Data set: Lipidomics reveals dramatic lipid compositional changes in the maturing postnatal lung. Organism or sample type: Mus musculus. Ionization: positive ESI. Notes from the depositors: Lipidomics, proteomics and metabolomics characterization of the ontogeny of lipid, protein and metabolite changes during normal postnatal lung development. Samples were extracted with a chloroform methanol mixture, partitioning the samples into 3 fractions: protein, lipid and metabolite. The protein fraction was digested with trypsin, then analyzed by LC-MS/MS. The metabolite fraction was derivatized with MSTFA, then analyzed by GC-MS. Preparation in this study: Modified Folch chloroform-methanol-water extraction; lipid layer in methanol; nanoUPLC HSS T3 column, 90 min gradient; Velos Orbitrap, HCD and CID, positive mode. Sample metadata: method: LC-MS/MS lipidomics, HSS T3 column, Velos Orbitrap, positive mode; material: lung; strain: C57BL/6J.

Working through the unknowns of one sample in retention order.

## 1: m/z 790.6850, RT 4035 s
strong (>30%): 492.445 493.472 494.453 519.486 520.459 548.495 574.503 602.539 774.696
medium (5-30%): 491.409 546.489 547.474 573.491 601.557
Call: Tentative composition C49H92NO6+.

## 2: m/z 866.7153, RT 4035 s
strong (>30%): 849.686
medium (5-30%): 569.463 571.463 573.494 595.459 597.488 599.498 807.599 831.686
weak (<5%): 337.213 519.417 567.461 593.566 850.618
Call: The ion is C55H96NO6+.

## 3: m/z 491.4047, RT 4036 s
strong (>30%): 93.069 [C7H9+] 95.085 [C7H11+] 109.101 [C8H13+] 135.116 [C10H15+]
medium (5-30%): 97.101 [C7H13+] 107.085 [C8H11+] 121.100 [C9H13+] 123.116 [C9H15+] 133.100 [C10H13+] 137.132 [C10H17+] 149.132 [C11H17+] 155.142 [C10H19O+] 263.235 [C18H31O+] 491.406 [C31H55O4+ (precursor)]
Call: Tentative composition C31H55O4+.

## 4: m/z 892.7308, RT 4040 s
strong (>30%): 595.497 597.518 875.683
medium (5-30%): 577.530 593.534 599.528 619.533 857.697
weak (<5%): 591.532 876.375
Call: Tentative composition C57H98NO6+.

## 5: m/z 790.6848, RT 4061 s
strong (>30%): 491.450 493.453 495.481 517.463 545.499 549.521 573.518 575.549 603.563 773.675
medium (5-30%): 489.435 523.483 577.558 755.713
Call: The ion is C49H92NO6+. A better scan would help confirm this.

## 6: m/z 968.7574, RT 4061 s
strong (>30%): 649.525 [C39H71NO6+•] 951.754
medium (5-30%): 337.297 621.486 [C41H65O4+] 623.541 [C45H69N+•] 647.570 [C45H75O2+] 651.560 671.519 [C42H71O6+]
weak (<5%): 387.215 622.535 [C38H72NO5+] 650.407 673.501 933.855 952.630
Call: The ion is C63H102NO6+. A better scan would help confirm this.

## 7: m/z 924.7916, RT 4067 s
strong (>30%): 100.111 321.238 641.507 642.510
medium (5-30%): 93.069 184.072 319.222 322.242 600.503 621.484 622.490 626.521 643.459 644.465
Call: Tentative composition C59H106NO6+.

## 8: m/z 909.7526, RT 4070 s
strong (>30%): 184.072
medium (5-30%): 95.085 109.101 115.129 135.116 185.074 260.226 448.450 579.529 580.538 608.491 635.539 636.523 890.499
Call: Low-mass fragments fit 135.116 C10H15+, 109.101 C8H13+, 95.085 C7H11+. Formula: undetermined. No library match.

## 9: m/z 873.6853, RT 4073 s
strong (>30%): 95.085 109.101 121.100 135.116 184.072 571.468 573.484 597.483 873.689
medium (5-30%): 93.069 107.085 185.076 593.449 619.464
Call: Low-mass fragments fit 135.116 C10H15+, 121.100 C9H13+, 109.101 C8H13+, 107.085 C8H11+, 95.085 C7H11+, 93.069 C7H9+. Formula: undetermined. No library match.

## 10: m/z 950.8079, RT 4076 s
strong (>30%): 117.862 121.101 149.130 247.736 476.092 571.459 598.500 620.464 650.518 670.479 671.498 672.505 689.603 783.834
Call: Tentative composition C61H108NO6+.

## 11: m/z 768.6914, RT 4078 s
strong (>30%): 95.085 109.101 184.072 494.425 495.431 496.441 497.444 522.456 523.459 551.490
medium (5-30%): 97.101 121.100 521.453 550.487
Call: Low-mass fragments fit 121.100 C9H13+, 109.101 C8H13+, 97.101 C7H13+, 95.085 C7H11+. Formula: undetermined. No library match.

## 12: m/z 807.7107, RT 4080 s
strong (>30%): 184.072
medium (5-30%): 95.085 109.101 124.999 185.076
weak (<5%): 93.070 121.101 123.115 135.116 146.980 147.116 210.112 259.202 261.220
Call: Low-mass fragments fit 109.101 C8H13+, 95.085 C7H11+. Formula: undetermined. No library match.

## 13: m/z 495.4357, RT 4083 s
strong (>30%): 95.085 [C7H11+] 109.101 [C8H13+]
medium (5-30%): 96.088 97.101 [C7H13+] 111.116 [C8H15+] 123.116 [C9H15+] 137.132 [C10H17+] 183.173 [C12H23O+] 211.204 [C14H27O+] 383.139 495.438 [C31H59O4+ (precursor)]
weak (<5%): 121.101 [C9H13+] 327.075 439.203
Call: Tentative composition C31H59O4+.

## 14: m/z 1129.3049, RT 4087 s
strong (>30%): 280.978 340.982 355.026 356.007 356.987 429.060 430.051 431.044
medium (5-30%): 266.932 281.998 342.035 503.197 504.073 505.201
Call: Reads as siloxane background ion. A better scan would help confirm this.

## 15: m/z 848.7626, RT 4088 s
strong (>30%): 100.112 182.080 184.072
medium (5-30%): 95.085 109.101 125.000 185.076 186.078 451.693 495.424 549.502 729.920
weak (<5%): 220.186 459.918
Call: Low-mass fragments fit 109.101 C8H13+, 100.112 C6H14N+, 95.085 C7H11+. Formula: undetermined. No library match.

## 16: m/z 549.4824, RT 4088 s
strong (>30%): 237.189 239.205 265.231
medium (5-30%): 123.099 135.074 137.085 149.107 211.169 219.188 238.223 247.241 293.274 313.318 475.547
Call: The ion is C35H65O4+. A better scan would help confirm this.

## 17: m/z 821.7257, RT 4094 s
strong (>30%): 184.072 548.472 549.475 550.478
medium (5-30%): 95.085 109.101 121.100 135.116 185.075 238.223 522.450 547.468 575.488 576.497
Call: Low-mass fragments fit 135.116 C10H15+, 121.100 C9H13+, 109.101 C8H13+, 95.085 C7H11+. Formula: undetermined. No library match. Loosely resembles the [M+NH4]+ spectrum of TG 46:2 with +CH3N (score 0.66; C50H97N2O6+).

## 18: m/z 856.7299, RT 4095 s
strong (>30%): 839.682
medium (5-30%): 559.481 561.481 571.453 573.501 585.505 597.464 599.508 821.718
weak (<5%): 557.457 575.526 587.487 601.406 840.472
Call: The ion is C54H98NO6+. Much of the strong signal is not assigned to this ion.

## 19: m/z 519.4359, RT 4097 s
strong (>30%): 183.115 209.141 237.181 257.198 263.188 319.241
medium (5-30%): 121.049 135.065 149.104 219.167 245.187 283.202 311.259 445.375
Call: The ion is C33H59O4+. A better scan would help confirm this. Much of the strong signal is not assigned to this ion.

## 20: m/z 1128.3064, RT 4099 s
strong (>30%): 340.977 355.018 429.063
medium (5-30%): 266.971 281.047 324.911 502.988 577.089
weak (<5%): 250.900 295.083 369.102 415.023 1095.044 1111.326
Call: Reads as siloxane background ion. A better scan would help confirm this.

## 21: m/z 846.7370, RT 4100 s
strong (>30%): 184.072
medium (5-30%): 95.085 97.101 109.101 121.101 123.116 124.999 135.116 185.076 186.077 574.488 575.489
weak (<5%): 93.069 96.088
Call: Low-mass fragments fit 135.116 C10H15+, 123.116 C9H15+, 121.101 C9H13+, 109.101 C8H13+, 97.101 C7H13+, 95.085 C7H11+. Formula: undetermined. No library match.

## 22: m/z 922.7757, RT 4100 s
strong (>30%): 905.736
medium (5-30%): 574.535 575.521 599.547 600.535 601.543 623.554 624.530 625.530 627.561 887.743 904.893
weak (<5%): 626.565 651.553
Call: Tentative composition C59H104NO6+.

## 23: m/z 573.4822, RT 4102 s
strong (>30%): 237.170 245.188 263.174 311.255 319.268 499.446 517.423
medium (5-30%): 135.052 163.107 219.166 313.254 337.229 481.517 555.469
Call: Tentative composition C37H65O4+. Much of the strong signal is not assigned to this ion.

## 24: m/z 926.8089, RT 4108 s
strong (>30%): 100.112
medium (5-30%): 645.479 646.481
weak (<5%): 95.085 [C7H11+] 100.076 109.101 303.265 [C21H35O+] 362.303 547.464 573.482 [C37H65O4+] 574.491 595.461 624.499 647.497
Call: Tentative composition C59H108NO6+. A better scan would help confirm this.

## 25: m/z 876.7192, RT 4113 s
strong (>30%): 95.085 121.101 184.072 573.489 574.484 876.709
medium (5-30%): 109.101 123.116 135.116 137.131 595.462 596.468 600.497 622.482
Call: Low-mass fragments fit 137.131 C10H17+, 135.116 C10H15+, 123.116 C9H15+, 121.101 C9H13+, 109.101 C8H13+, 95.085 C7H11+. Formula: undetermined. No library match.

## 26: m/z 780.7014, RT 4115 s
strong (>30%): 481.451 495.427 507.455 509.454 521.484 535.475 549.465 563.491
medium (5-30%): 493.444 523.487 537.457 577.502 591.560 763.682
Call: Tentative composition C48H94NO6+.

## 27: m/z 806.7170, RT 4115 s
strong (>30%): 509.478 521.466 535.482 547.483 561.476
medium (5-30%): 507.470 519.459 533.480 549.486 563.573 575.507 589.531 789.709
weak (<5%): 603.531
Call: The ion is C50H96NO6+.

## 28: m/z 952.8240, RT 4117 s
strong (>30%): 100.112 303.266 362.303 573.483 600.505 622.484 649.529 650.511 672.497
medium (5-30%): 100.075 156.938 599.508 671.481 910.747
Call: Tentative composition C61H110NO6+.

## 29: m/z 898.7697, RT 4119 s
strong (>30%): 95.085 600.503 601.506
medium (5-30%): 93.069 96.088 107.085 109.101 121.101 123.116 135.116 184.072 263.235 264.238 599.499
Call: Low-mass fragments fit 135.116 C10H15+, 123.116 C9H15+, 121.101 C9H13+, 109.101 C8H13+, 107.085 C8H11+, 95.085 C7H11+, 93.069 C7H9+. Formula: undetermined. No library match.
